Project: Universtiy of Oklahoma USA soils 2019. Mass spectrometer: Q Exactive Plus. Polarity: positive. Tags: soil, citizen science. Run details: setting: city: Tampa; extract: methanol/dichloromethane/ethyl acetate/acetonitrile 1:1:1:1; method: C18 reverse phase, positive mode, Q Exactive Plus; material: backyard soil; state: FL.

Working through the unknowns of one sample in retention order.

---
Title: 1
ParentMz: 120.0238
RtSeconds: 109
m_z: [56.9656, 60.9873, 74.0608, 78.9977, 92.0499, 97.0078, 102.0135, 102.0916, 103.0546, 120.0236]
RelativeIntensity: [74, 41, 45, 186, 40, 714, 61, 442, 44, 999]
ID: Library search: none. No confident formula.

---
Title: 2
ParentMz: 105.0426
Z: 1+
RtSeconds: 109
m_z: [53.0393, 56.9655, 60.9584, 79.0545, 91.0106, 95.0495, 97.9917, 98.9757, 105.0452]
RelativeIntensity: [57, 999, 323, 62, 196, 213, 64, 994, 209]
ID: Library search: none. No confident formula. Small ions: 53.0393 C4H5+.

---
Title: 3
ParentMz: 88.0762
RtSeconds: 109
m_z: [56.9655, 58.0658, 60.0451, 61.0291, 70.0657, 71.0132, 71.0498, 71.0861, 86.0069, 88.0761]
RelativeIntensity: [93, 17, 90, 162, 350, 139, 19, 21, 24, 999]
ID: Likely formula C4H9NO ([M+H]+, ion C4H10NO+).
Candidates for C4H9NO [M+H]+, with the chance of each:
1-ethylaziridin-2-ol, CCN1CC1O 0.05
1-(ethylamino)ethenol, C=C(O)NCC 0.04
2-methylazetidin-2-ol, CC1(O)CCN1 0.04
2-aminobut-3-en-2-ol, C=CC(C)(N)O 0.03
something else 0.84
Assigned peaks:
88.0761 C4H10NO+ precursor
71.0498 C4H7O+ loss of NH3
70.0657 C4H8N+ loss of H2O
60.0451 C2H6NO+ loss of C2H4
58.0658 C3H8N+ loss of CH2O
